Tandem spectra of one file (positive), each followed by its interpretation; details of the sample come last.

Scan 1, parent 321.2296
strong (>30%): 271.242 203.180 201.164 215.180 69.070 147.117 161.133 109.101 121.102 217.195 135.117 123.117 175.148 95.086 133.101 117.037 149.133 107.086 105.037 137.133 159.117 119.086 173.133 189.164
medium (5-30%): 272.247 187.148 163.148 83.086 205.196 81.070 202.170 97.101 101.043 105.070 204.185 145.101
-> Tentative composition C16H33O6+. The call may need more than this one scan. Estimated probability 0.66. Elutes at 11.9 min.
Peaks:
- 205.196 C15H25+
- 203.180 C15H23+
- 201.164 C15H21+
- 189.164 C14H21+
- 187.148 C14H19+
- 175.148 C13H19+
- 173.133 C13H17+
- 163.148 C12H19+
- 161.133 C12H17+
- 159.117 C12H15+
- 149.133 C11H17+
- 137.133 C10H17+
- 135.117 C10H15+
- 123.117 C9H15+
- 119.086 C9H11+
- 109.101 C8H13+
- 107.086 C8H11+
- 105.070 C8H9+
- 97.101 C7H13+
- 95.086 C7H11+
- 83.086 C6H11+
- 81.070 C6H9+
- 69.070 C5H9+

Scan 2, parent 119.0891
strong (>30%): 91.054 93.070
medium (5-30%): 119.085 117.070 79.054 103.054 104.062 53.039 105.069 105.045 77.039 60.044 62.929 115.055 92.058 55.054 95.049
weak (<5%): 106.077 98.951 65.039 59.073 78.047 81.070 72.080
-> Tentative composition C6H15S+. The call may need more than this one scan. Some main peaks are unassigned, so the spectrum may be mixed. Elutes at 11.5 min.

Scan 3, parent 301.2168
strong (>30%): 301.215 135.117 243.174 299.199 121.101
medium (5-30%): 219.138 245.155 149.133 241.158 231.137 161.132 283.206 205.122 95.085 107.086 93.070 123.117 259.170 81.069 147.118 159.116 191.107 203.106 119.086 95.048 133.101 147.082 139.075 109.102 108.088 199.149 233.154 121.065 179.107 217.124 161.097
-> Tentative composition C20H29O2+. Estimated probability 0.84. Elutes at 12.6 min.
Peaks:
- 301.215 C20H29O2+ precursor
- 283.206 C20H27O+ (H2O lost)
- 259.170 C17H23O2+ (C3H6 lost)
- 245.155 C16H21O2+ (C4H8 lost)
- 243.174 C17H23O+ (C3H6O lost)
- 241.158 C17H21O+ (C3H8O lost)
- 233.154 C15H21O2+ (C5H8 lost)
- 231.137 C15H19O2+ (C5H10 lost)
- 219.138 C14H19O2+ (C6H10 lost)
- 217.124 C14H17O2+ (C6H12 lost)
- 205.122 C13H17O2+ (C7H12 lost)
- 203.106 C13H15O2+ (C7H14 lost)
- 199.149 C15H19+
- 191.107 C12H15O2+
- 179.107 C11H15O2+
- 161.132 C12H17+
- 161.097 C11H13O+
- 159.116 C12H15+
- 149.133 C11H17+
- 147.082 C10H11O+
- 139.075 C8H11O2+
- 135.117 C10H15+
- 123.117 C9H15+
- 121.065 C8H9O+
- 119.086 C9H11+
- 109.102 C8H13+
- 107.086 C8H11+
- 95.085 C7H11+
- 95.048 C6H7O+
- 93.070 C7H9+
- 81.069 C6H9+
Structure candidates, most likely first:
- Villosin, C=C1CCC2C(C)(C)CCCC2(C)C1C=CC1=CCOC1=O as [M+H]+: 7%
- C=C1CCC2C(C)(CO)CCCC2(C)C1CCC1=CCOC1=O as [M+H-H2O]+: 4%
- not listed: 89%

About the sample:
Species: Psiadia dentata
Study design: Leaves of the endemic Reunion Island plant Psiadia dentata were extracted with ethyl acetate and fractionated into isohexane and methanolic fractions. Fractions were profiled by UHPLC-QTOF MS/MS for molecular networking and dereplication of flavonoids, coumarins and diterpenoids.
Preparation in this study: Leaves dried, ASE extraction with ethyl acetate, fractionated into isohexane and methanol fractions; UHPLC-DAD-ESI-QTOF-MS/MS, positive mode, MS2 at 20 and 40 eV collision energy.
Method: MS/MS collision energy 20 eV, positive mode
Material: leaves
Study: LC-MS/MS analysis of Psiadia dentata from Reunion Island
Keywords: Psiadia, dentata, Reunion
MassIVE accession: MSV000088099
